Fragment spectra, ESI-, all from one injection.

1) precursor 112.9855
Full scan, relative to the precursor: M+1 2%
{(68.9953 100) (CF3- loss of CO2), (40.0188 4)}
ID: [M-H]- of C2HF3O2; a weak lead is Trifluoroacetic acid, O=C(O)C(F)(F)F or something close to it. Likely class: Carboxylic acids and derivatives. (p = 0.52). Retention time: 336 s. Energy setting: 35.
Ranked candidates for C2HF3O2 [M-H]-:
  Trifluoroacetic acid, O=C(O)C(F)(F)F 0.49
  something else 0.51

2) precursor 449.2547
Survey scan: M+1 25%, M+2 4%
{(298.1553 13) (C19H22O3-•), (253.2162 53) (C16H29O2- loss of C9H8O5), (239.8320 12), (206.0619 10), (157.0139 11) (C6H5O5-), (113.0238 45) (C5H5O3-), (112.9852 11), (95.0133 12) (C5H3O2-), (86.0326 20), (85.0290 74) (C4H5O2-), (78.9586 28), (75.0083 100) (C2H3O3-), (74.0244 12), (71.0135 14) (C3H3O2-), (65.9335 10), (61.9880 18), (59.0134 14) (C2H3O2-), (57.0342 18) (C3H5O-)}
ID: Ion formula C25H37O7-; adduct and structure open. This scan alone may not settle the call. (p = 0.98). Retention time: 336 s. Energy setting: 35.

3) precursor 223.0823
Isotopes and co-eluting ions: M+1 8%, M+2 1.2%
{(59.0134 100) (C2H3O2- loss of C6H12O5)}
ID: Ion formula C8H15O7-; adduct and structure open. This scan alone may not settle the call. (p = 0.97). Retention time: 336 s. Energy setting: 35.
Ranked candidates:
  Rhamnose, CC1OC(O)C(O)C(O)C1O as [M+CH3COO]- 0.17
  Mannitol 1-acetate, CC(=O)OCC(O)C(O)C(O)C(O)CO as [M-H]- 0.04
  something else 0.79

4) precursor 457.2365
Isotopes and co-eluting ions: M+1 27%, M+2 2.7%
{(171.0058 4) (C3H8O6P-), (152.9952 100) (C3H6O5P-), (96.9691 3), (78.9586 22) (O3P-)}
ID: Likely the lipid LPA 20:4 (C23H39O7P, [M-H]-). (p = 0.88). Retention time: 336 s. Energy setting: 35.

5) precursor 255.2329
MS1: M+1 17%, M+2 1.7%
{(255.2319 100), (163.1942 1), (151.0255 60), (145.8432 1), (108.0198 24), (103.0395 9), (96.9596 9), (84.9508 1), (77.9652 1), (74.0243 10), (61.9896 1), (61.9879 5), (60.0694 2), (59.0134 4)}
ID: Ion formula C16H31O2-; adduct and structure open. May be an in-source fragment. Retention time: 334 s. Energy setting: 35.

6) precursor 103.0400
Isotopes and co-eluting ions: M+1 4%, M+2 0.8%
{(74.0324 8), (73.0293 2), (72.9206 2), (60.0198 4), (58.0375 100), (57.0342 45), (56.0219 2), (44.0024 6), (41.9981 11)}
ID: Ion formula C4H7O3-; adduct and structure open. Some main peaks are unassigned, so the spectrum may be mixed. Retention time: 335 s. Energy setting: 35.

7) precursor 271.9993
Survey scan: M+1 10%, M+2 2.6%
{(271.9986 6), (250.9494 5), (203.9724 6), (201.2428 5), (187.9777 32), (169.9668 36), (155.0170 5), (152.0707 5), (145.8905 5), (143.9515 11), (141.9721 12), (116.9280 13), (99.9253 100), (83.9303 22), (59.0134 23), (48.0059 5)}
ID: Reads as inorganic or metal-containing ion. (p = 0.80). Retention time: 336 s. Energy setting: 35.

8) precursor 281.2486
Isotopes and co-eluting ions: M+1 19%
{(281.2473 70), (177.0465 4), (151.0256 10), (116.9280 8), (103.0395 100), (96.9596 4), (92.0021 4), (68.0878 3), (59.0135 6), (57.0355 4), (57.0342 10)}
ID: Tentative composition C18H33O2-. May be an in-source fragment. Some main peaks are unassigned, so the spectrum may be mixed. Retention time: 335 s. Energy setting: 35.

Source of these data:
Sample origin: Homo sapiens
Mass spectrometer: Thermo Orbitrap Fusion Lumos Tribrid
Material: bone marrow serum
Clinical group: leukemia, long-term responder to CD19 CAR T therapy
Time: day 28 after CAR T infusion
Treatment: CD19 CAR T cell therapy
Method: HILIC negative
Sample: outcome: Long-term responders
Project: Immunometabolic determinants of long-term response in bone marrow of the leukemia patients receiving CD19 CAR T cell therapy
